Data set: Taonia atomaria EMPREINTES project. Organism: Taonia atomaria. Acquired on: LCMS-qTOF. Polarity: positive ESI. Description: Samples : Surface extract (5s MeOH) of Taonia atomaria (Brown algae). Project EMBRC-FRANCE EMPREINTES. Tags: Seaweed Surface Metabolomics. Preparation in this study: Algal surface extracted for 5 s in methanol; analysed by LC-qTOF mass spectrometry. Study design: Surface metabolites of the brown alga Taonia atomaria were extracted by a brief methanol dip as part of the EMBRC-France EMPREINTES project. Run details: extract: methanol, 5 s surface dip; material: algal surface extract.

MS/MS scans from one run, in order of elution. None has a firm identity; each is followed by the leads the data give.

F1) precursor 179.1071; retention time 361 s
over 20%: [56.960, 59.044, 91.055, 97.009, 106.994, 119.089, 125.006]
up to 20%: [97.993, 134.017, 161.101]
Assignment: Ion C11H15O2+, likely [M+H]+ of C11H14O2; structure open. Much of the strong signal is not assigned to this ion.

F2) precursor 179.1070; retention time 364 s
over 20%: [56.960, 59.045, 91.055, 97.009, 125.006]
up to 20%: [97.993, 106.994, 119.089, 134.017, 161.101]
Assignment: Ion C11H15O2+, likely [M+H]+ of C11H14O2; structure open. Much of the strong signal is not assigned to this ion.

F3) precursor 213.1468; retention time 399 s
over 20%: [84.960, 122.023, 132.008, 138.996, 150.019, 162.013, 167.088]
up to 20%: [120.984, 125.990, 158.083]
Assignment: Ion formula probably C12H21O3+. This spectrum alone may not be enough to confirm it. Much of the strong signal is not assigned to this ion.

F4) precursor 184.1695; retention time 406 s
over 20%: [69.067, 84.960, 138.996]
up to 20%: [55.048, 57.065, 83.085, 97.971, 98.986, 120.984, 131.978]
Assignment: Fragments with one fitting formula: 83.085 C6H11+.

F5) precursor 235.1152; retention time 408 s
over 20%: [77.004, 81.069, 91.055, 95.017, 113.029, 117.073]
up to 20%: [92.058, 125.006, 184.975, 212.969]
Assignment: Ion formula probably C14H19OS+. Estimated probability 0.59.
Peaks: m/z 81.069 C6H9+ | m/z 91.055 C7H7+ | m/z 117.073 C6H13S+ | m/z 125.006 C6H5OS+

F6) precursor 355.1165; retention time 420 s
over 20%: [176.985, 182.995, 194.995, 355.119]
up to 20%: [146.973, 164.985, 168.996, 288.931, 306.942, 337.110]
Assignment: Tentative formulas, best first: C15H24NaO6S+ 0.27. Losses from the precursor: H2O to 337.110.

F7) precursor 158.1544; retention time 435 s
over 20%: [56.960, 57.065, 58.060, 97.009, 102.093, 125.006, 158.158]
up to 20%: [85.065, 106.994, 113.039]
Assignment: Losses from the precursor: C4H8 to 102.093.

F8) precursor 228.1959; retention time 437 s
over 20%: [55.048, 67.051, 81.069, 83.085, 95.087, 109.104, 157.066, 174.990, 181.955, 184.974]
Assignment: Ion formula C13H26NO2+; adduct and structure open. This scan alone may not settle the call. Much of the strong signal is not assigned to this ion.

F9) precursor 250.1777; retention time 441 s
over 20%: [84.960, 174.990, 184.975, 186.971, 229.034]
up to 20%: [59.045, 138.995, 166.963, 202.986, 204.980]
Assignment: Ion formula probably C13H25NNaO2+. Another ion of the same compound would help confirm this. Much of the strong signal is not assigned to this ion.

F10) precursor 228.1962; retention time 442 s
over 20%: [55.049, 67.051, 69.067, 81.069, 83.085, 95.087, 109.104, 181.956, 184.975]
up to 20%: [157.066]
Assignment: Ion formula probably C13H26NO2+. This scan alone may not settle the call. Much of the strong signal is not assigned to this ion.

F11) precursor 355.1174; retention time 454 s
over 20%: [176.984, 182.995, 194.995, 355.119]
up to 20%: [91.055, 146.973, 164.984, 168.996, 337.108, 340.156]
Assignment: Losses from the precursor: H2O to 337.108. Fragments with one fitting formula: 91.055 C7H7+.

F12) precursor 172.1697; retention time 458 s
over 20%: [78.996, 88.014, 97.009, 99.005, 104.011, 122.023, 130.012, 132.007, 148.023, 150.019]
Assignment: Ion formula probably C10H22NO+. Much of the strong signal is not assigned to this ion.

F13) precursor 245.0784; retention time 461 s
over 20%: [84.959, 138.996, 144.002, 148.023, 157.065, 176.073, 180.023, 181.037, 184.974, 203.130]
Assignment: Ion formula probably C12H14NaO4+. Much of the strong signal is not assigned to this ion.

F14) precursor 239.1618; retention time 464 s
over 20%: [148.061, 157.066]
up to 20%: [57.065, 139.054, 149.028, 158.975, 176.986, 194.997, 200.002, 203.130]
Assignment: Ion formula probably C14H23O3+. This spectrum alone may not be enough to confirm it. Much of the strong signal is not assigned to this ion.

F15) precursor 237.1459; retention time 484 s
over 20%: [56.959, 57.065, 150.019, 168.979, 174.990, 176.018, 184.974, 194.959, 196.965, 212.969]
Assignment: Ion formula probably C12H22NaO3+. This spectrum alone may not be enough to confirm it. Much of the strong signal is not assigned to this ion.

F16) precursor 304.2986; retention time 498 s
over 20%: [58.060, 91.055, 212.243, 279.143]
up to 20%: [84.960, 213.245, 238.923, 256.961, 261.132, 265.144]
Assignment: Fragments with one fitting formula: 91.055 C7H7+. Possible markers: 91.055 (benzyl or tropylium).

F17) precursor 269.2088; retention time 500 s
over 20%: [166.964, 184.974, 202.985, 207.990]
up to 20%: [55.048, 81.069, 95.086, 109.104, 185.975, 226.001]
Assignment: Unassigned.

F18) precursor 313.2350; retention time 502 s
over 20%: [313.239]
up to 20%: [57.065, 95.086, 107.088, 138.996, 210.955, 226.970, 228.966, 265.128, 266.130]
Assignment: Ion formula probably C18H33O4+. This spectrum alone may not be enough to confirm it.

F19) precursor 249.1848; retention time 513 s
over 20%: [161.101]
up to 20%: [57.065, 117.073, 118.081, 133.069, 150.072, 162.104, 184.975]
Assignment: Ion formula probably C16H25O2+. This scan alone may not settle the call. Much of the strong signal is not assigned to this ion.

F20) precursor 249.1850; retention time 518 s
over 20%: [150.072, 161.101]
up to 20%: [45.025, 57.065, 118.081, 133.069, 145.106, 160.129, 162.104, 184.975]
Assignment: Ion formula probably C16H25O2+. This scan alone may not settle the call. Much of the strong signal is not assigned to this ion.

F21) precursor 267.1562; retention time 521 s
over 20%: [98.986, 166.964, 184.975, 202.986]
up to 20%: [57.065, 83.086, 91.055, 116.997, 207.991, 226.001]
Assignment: Ion formula C13H24NaO4+; adduct and structure open. Another ion of the same compound would help confirm this. Much of the strong signal is not assigned to this ion.

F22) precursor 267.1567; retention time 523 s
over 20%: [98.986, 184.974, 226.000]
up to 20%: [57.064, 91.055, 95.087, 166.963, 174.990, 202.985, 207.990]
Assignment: Ion formula probably C13H24NaO4+. Much of the strong signal is not assigned to this ion.

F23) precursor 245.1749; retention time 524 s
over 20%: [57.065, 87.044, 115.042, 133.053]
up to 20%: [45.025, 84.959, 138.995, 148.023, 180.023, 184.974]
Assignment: Ion C13H25O4+, likely [M+H]+ of C13H24O4; structure open. Much of the strong signal is not assigned to this ion.

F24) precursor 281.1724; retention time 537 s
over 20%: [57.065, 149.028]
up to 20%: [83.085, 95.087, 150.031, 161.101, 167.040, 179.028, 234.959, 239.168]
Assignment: Ion formula probably C16H25O4+. This spectrum alone may not be enough to confirm it. Much of the strong signal is not assigned to this ion.

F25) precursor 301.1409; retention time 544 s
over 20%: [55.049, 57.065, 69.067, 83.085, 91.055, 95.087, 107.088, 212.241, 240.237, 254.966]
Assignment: Ion formula probably C16H22NaO4+. This scan alone may not settle the call. Much of the strong signal is not assigned to this ion.

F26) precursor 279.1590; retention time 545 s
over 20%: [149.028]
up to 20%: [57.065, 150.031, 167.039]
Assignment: Ion formula probably C16H23O4+. This scan alone may not settle the call. Much of the strong signal is not assigned to this ion.

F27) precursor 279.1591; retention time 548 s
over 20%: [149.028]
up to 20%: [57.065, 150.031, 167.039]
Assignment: Ion formula probably C16H23O4+. This scan alone may not settle the call. Much of the strong signal is not assigned to this ion.

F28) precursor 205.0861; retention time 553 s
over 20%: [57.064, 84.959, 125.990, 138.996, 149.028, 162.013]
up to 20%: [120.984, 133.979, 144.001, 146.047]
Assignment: Ion formula probably C12H13O3+. Much of the strong signal is not assigned to this ion.

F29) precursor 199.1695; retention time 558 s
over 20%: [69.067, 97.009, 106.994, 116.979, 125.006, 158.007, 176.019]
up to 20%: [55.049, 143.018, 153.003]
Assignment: Ion formula probably C12H23O2+. This scan alone may not settle the call. Much of the strong signal is not assigned to this ion.

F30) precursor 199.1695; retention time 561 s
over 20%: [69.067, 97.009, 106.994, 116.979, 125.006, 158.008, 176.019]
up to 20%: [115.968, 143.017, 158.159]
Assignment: Ion formula probably C12H23O2+. This scan alone may not settle the call. Much of the strong signal is not assigned to this ion.
